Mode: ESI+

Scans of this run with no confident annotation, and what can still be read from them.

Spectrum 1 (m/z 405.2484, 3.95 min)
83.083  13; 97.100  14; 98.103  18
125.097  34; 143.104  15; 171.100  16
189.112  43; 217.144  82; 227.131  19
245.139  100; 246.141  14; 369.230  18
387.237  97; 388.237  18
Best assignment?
Best ion formula, uncertain: C20H37O8+.
Assigned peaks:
  387.237 C20H35O7+
  245.139 C12H21O5+
  217.144 C11H21O4+
  189.112 C9H17O4+
  125.097 C8H13O+

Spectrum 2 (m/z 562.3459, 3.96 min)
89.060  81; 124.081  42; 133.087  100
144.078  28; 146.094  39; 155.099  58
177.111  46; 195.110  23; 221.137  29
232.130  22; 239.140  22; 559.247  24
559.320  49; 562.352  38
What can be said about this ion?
By mass alone: 89.060 C4H9O2+. Possible markers: 89.060 (polyethylene glycol unit).

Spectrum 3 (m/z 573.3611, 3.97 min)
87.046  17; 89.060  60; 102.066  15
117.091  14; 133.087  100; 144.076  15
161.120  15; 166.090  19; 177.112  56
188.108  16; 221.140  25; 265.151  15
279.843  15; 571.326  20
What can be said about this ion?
Best ion formula, uncertain: C30H53O10+. This scan alone may not settle the call.

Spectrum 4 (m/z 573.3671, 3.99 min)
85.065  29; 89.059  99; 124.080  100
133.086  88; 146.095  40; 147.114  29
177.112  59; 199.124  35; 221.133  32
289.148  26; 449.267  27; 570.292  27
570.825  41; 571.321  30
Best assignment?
By mass alone: 133.086 C6H13O3+, 89.059 C4H9O2+, 85.065 C5H9O+. Possible markers: 133.086 (polyethylene glycol unit), 89.059 (polyethylene glycol unit).

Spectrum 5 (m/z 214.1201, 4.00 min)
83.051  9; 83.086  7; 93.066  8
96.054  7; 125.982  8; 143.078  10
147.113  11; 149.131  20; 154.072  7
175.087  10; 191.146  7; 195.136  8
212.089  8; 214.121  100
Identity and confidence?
Ion formula C12H17NNaO+; adduct and structure open. Another ion of the same compound would help confirm this.

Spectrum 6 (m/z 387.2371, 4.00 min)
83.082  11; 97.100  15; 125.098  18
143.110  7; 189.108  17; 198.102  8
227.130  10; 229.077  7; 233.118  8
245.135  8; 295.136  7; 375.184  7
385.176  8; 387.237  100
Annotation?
Best ion formula, uncertain: C20H35O7+. This scan alone may not settle the call.

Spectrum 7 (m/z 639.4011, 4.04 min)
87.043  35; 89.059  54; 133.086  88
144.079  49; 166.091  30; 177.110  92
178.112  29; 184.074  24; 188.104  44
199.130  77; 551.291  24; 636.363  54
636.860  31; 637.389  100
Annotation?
By mass alone: 133.086 C6H13O3+, 89.059 C4H9O2+. Possible markers: 133.086 (polyethylene glycol unit), 89.059 (polyethylene glycol unit).

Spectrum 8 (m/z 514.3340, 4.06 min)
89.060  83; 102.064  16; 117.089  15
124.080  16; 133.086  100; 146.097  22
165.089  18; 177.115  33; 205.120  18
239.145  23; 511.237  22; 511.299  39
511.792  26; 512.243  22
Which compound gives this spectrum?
By mass alone: 146.097 C10H12N+, 133.086 C6H13O3+, 89.060 C4H9O2+. Possible markers: 133.086 (polyethylene glycol unit), 89.060 (polyethylene glycol unit).

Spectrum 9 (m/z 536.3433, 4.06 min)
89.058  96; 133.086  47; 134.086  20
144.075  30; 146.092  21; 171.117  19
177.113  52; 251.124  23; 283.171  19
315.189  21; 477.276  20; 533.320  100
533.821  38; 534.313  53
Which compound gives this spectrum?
Best ion formula, uncertain: C26H50NO10+. This scan alone may not settle the call.

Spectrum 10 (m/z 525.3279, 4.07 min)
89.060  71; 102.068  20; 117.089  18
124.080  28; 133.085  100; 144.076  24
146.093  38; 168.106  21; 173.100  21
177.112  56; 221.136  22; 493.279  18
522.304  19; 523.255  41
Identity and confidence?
By mass alone: 144.076 C5H10N3O2+, 89.060 C4H9O2+. Possible markers: 89.060 (polyethylene glycol unit).

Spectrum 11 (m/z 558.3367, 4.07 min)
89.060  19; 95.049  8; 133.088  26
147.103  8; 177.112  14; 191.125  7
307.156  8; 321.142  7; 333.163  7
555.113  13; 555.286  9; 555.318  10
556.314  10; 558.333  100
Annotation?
By mass alone: 95.049 C6H7O+, 89.060 C4H9O2+. Possible markers: 89.060 (polyethylene glycol unit).

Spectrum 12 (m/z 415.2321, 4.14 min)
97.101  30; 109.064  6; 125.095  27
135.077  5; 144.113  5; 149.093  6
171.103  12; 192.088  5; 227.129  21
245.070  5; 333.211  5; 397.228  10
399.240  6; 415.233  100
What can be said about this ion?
Best ion formula, uncertain: C21H35O8+. This scan alone may not settle the call.

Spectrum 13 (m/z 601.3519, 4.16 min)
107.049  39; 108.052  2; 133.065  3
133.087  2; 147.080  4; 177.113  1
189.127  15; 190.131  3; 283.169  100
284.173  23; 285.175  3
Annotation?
Best ion formula, uncertain: C38H49O6+.
Assigned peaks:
  283.169 C19H23O2+
  189.127 C13H17O+
  147.080 C10H11O+
  107.049 C7H7O+

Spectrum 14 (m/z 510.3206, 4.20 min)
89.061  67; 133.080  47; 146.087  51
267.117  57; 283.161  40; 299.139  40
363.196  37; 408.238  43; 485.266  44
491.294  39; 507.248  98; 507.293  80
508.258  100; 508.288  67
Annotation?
Best ion formula, uncertain: C31H44NO5+. The call may need more than this one scan. Much of the strong signal is not assigned to this ion.

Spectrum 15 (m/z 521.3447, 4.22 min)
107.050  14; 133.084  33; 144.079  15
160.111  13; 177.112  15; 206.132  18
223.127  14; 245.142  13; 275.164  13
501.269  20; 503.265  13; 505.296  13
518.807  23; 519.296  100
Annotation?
Best ion formula, uncertain: C30H49O7+. This scan alone may not settle the call.
